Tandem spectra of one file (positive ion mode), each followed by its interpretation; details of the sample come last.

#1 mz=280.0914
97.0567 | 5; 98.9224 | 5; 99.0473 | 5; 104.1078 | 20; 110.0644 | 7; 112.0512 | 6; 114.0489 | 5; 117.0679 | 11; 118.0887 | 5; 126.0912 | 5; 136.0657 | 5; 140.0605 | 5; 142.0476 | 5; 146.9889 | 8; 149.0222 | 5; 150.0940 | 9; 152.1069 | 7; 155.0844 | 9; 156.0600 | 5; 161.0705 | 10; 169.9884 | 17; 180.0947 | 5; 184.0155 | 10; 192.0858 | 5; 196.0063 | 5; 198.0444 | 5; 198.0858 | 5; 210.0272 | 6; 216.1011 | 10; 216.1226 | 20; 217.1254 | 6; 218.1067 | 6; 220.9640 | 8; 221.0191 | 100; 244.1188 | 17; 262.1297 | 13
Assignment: Neutral losses: C3H9N to 221.0191. [M+Na]+ of C8H20NO6P; best candidate, uncertain: Glycero-3-phosphocholine, C[N+](C)(C)CCOP(=O)([O-])OCC(O)CO. Confidence 0.58. It comes off at 18 s.
Ranked candidates for C8H20NO6P [M+Na]+: Glycero-3-phosphocholine, C[N+](C)(C)CCOP(=O)([O-])OCC(O)CO 0.58; beta-glycerylphosphocholine, C[N+](C)(C)CCOP(=O)([O-])OC(CO)CO 0.16; other 0.26

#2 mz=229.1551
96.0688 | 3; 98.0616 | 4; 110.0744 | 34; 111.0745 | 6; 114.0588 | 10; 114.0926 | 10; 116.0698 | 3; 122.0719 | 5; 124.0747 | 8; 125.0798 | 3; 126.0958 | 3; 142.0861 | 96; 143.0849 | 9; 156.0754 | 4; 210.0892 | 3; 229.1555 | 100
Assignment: Likely Tmap, CC(C(=O)N1CCCC1C(=O)[O-])[N+](C)(C)C (C11H21N2O3, [M]+). Confidence 0.75. It comes off at 25 s.
Ranked candidates for C11H20N2O3 [M]+: Tmap, CC(C(=O)N1CCCC1C(=O)[O-])[N+](C)(C)C 0.75; other 0.25

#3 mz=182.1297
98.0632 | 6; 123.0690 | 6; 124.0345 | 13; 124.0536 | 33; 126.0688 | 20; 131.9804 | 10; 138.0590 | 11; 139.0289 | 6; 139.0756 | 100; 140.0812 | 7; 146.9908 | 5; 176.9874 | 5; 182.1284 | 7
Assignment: Neutral losses: C4H8 to 126.0688. Best ion formula, uncertain: C9H16N3O+. This scan alone may not settle the call. Some main peaks are unassigned, so the spectrum may be mixed. It comes off at 166 s.

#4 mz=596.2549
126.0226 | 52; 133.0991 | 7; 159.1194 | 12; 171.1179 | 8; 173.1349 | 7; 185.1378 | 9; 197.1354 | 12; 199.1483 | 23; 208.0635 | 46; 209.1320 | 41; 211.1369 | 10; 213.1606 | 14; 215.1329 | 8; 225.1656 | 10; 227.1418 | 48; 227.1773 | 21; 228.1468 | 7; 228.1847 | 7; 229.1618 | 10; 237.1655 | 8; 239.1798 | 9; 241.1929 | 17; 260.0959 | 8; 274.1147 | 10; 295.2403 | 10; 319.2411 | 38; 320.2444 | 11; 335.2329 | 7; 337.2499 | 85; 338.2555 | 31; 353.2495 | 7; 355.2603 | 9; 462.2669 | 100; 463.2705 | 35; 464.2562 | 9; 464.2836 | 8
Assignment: Peaks explained: 319.2411 C24H31+, 209.1320 C16H17+, 208.0635 C7H14NO4S+, 126.0226 C2H8NO3S+. Tentatively 3-Sulfocholyltaurine, CC(CCC(=O)NCCS(=O)(=O)O)C1CCC2C3C(O)CC4CC(OS(=O)(=O)O)CCC4(C)C3CC(O)C12C or a related isomer (C26H45NO10S2, [M+H]+). Confidence 0.52. It comes off at 202 s.
Ranked candidates for C26H45NO10S2 [M+H]+: 3-Sulfocholyltaurine, CC(CCC(=O)NCCS(=O)(=O)O)C1CCC2C3C(O)CC4CC(OS(=O)(=O)O)CCC4(C)C3CC(O)C12C 0.40; CC(CCC(=O)NCCS(=O)(=O)O)C1CCC2C3C(OS(=O)(=O)O)CC4CC(O)CCC4(C)C3CC(O)C12C 0.13; CC(CCC(=O)NCCS(=O)(=O)O)C1CCC2C3C(OS(=O)(=O)O)C(O)C4CC(O)CCC4(C)C3CCC12C 0.06; other 0.41

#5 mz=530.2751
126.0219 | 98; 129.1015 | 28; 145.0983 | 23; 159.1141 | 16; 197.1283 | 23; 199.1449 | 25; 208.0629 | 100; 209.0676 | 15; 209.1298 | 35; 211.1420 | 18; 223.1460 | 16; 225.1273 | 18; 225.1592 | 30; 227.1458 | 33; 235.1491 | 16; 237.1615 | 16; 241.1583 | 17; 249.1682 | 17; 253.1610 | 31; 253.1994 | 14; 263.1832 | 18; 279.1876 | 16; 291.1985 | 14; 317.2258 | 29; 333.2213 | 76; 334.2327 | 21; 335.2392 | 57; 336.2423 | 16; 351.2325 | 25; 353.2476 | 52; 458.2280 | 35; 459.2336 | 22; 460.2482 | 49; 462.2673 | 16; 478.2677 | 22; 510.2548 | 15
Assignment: Ion C26H44NO8S+, likely [M+H]+ of C26H43NO8S; structure open. Confidence 0.77. It comes off at 210 s.

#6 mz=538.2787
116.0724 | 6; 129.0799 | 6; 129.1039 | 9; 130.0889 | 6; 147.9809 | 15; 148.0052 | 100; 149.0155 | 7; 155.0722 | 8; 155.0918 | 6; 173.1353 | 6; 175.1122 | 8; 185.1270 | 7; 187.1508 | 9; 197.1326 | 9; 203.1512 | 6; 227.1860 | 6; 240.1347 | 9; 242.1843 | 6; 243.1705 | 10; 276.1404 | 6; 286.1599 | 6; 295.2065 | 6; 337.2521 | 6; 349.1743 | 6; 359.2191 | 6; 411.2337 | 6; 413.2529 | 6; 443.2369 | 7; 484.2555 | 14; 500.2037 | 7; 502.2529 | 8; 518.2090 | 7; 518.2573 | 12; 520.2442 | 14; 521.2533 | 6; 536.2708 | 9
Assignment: [M+Na]+ of C26H45NO7S; probably Taurocholic acid, CC(CCC(=O)NCCS(=O)(=O)O)C1CCC2C3C(O)CC4CC(O)CCC4(C)C3CC(O)C12C or a near isomer. Confidence 0.74. It comes off at 211 s.
Ranked candidates for C26H45NO7S [M+Na]+: taurohyocholic acid, CC(CCC(=O)NCCS(=O)(=O)O)C1CCC2C3C(O)C(O)C4CC(O)CCC4(C)C3CCC12C 0.10; Taurocholic acid, CC(CCC(=O)NCCS(=O)(=O)O)C1CCC2C3C(O)CC4CC(O)CCC4(C)C3CC(O)C12C 0.04; CC(CCC(=O)NCCS(=O)(=O)O)C1CCC2C3(O)CCC4CC(O)CCC4(C)C3CC(O)C12C 0.04; CC(CCC(=O)NCCS(=O)(=O)O)C1CCC2C3C(O)CC4CC(O)CCC4(C)C3C(O)CC12C 0.03; other 0.79

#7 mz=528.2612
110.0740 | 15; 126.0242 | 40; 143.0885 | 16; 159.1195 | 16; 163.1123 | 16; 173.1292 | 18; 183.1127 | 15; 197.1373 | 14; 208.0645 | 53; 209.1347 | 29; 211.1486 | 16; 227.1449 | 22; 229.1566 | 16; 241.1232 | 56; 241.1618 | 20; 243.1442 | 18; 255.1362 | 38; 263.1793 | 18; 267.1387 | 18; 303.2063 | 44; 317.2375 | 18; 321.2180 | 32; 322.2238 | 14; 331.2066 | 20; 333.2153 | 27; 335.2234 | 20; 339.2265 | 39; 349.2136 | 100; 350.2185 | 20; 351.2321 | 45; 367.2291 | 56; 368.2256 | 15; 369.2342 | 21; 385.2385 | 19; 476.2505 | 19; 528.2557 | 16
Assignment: Fragments: 351.2321 C24H31O2+, 331.2066 C24H27O+, 241.1618 C14H25OS+, 241.1232 C16H17O2+, 227.1449 C16H19O+, 208.0645 C7H14NO4S+. Ion C26H42NO8S+, likely [M+H]+ of C26H41NO8S; structure open. Likely class: Steroids and steroid derivatives. Confidence 0.82. It comes off at 220 s.
Ranked candidates: CC(CCC(=O)NCCS(=O)(=O)O)C1CCC2C3C(O)CC4CC(O)CCC4(C)C3C(=O)C(=O)C12C as [M+H]+ (in silico) 0.09; CC(CCC(=O)OCCS(=O)(=O)O)C1CCC2C3C(=O)CC4CC(=O)CCC4(C)C3CC(=O)C12C as [M+NH4]+ 0.08; CC(CCC(=O)NCCS(=O)(=O)O)C1CCC2C3C(=O)CC4CC(O)(O)CCC4(C)C3CC(=O)C12C as [M+H]+ (in silico) 0.05; other 0.78

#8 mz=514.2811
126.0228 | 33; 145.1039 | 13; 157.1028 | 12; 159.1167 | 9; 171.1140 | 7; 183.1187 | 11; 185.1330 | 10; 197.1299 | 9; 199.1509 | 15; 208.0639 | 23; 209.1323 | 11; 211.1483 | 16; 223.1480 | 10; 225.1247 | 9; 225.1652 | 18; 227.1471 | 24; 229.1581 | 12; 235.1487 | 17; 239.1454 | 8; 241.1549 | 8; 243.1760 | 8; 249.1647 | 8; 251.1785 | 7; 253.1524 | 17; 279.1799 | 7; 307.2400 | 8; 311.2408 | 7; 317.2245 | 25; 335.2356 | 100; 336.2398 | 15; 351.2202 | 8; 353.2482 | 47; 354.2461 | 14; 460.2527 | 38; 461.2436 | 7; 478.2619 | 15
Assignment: Neutral losses: 2 H2O to 478.2619, 3 H2O to 460.2527. [M+H]+ of C26H43NO7S; best candidate, uncertain: 7-oxo-taurodeoxycholate, CC(CCC(=O)NCCS(=O)(=O)O)C1CCC2C3C(=O)CC4CC(O)CCC4(C)C3CC(O)C12C. Confidence 0.67. It comes off at 224 s.
Ranked candidates for C26H43NO7S [M+H]+: 7-oxo-taurodeoxycholate, CC(CCC(=O)NCCS(=O)(=O)O)C1CCC2C3C(=O)CC4CC(O)CCC4(C)C3CC(O)C12C 0.67; other 0.33

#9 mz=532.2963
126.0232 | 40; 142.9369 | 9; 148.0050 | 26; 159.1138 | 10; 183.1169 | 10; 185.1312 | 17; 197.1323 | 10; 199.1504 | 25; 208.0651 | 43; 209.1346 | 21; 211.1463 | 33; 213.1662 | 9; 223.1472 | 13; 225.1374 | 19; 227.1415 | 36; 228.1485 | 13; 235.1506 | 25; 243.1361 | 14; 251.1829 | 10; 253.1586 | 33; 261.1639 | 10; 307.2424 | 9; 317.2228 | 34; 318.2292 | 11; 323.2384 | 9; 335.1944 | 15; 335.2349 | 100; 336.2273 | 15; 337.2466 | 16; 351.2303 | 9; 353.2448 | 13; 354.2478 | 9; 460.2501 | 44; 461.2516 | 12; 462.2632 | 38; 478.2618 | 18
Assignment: Best ion formula, uncertain: C26H46NO8S+. This scan alone may not settle the call. It comes off at 225 s.

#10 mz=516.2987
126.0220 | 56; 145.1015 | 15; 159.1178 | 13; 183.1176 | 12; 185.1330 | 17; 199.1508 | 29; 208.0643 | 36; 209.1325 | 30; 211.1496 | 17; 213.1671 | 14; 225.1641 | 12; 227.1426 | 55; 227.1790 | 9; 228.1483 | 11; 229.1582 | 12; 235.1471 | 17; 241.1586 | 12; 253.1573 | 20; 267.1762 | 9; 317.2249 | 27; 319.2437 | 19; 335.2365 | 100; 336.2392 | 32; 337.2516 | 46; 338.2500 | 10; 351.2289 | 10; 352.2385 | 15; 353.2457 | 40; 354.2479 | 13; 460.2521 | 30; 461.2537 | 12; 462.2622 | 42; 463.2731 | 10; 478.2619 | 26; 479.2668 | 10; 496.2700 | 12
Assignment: [M+H]+ of C26H45NO7S; probably Taurocholic acid, CC(CCC(=O)NCCS(=O)(=O)O)C1CCC2C3C(O)CC4CC(O)CCC4(C)C3CC(O)C12C or a near isomer. Likely class: Steroids and steroid derivatives. Confidence 0.82. It comes off at 233 s.
Ranked candidates for C26H45NO7S [M+H]+: Taurocholic acid, CC(CCC(=O)NCCS(=O)(=O)O)C1CCC2C3C(O)CC4CC(O)CCC4(C)C3CC(O)C12C 0.06; CC(CCC(=O)NCCS(=O)(=O)O)C1CCC2C3(O)CCC4CC(O)CCC4(C)C3CC(O)C12C 0.06; CC(CCC(=O)O)C1CCC2C3C(O)CC4CC(O)CC(S(=O)(=O)CCN)C4(C)C3CC(O)C12C 0.06; other 0.82

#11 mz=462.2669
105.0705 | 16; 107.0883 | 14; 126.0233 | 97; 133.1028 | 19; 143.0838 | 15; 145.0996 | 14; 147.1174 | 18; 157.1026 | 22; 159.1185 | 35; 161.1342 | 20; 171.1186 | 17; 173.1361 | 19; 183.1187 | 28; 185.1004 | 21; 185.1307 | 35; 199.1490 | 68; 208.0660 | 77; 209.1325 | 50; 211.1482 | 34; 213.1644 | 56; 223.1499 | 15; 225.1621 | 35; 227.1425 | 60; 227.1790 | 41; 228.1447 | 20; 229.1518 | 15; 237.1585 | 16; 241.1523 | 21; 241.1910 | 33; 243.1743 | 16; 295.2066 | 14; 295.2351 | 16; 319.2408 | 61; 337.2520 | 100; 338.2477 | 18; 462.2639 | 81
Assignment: Fragments with one fitting formula: 157.1026 C12H13+, 147.1174 C11H15+, 105.0705 C8H9+. No formula scored well. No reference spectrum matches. It comes off at 245 s.

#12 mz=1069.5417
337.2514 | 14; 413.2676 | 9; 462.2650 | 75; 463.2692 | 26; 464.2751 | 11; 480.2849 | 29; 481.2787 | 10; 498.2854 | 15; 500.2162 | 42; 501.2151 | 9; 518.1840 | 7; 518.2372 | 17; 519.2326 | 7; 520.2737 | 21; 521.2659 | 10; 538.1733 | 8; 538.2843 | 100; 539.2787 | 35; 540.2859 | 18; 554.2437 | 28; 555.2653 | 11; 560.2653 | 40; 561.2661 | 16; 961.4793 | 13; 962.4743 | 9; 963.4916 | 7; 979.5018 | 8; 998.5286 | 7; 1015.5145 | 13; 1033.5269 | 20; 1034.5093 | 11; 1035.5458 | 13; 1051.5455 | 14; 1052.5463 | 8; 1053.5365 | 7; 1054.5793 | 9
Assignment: Neutral losses: H2O + NH3 to 1034.5093, 2 H2O to 1033.5269, 3 H2O to 1015.5145. The ion is C52H90KN2O14S2+. This ion alone may not settle the call. Confidence 0.95. It comes off at 260 s.

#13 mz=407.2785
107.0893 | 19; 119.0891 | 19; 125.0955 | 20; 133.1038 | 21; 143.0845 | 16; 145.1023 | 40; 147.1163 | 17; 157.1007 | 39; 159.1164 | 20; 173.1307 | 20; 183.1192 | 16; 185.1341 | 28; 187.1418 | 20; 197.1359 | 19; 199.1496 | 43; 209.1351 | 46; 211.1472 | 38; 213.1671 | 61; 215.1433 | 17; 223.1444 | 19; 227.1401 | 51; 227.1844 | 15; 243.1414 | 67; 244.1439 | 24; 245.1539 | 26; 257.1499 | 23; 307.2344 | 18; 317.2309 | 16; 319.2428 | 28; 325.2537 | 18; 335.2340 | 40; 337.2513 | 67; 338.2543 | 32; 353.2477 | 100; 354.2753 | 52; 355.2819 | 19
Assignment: Neutral losses: 3 H2O to 353.2477. The ion is C24H39O5+. It comes off at 273 s.

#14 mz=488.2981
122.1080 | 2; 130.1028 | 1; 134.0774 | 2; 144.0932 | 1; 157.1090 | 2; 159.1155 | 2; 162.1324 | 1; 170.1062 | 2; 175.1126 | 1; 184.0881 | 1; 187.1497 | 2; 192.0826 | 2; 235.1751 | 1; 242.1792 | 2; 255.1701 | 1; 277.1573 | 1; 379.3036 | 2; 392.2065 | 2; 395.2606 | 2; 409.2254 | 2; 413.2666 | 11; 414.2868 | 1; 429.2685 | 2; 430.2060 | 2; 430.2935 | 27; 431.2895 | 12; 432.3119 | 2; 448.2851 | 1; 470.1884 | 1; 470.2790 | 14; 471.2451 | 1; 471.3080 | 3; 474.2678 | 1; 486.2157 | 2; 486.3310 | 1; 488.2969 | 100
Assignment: Neutral losses: C2H5NO2 to 413.2666. Ion C26H43NNaO6+, likely [M+Na]+ of C26H43NO6; structure open. This scan alone may not settle the call. Confidence 0.70. It comes off at 274 s.

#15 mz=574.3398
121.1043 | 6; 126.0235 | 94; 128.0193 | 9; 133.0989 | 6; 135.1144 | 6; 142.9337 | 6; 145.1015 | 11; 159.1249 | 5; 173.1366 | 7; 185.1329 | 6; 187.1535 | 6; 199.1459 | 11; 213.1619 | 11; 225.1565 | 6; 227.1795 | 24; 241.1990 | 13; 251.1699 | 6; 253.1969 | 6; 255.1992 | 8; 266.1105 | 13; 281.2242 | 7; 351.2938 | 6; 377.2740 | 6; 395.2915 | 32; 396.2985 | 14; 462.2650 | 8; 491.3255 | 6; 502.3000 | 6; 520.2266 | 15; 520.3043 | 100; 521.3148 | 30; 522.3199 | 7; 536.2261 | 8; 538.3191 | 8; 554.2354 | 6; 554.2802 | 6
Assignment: Ion C29H52NO8S+, likely [M+H]+ of C29H51NO8S; structure open. This scan alone may not settle the call. Confidence 0.85. It comes off at 275 s.
Ranked candidates for C29H51NO8S [M+H]+: CC(CCC(O)C(C)C(=O)NCCS(=O)(=O)O)C1CCC2C3C(O)CC4CC(O)CCC4(C)C3CC(O)C12C 0.07; CC(CCCC(CO)C(=O)NCCS(=O)(=O)O)C1CCC2C3C(O)CC4CC(O)CCC4(C)C3CC(O)C12C (in silico) 0.04; other 0.89

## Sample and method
Source given for the study: animalia
Mass spectrometer: maXis
Preparation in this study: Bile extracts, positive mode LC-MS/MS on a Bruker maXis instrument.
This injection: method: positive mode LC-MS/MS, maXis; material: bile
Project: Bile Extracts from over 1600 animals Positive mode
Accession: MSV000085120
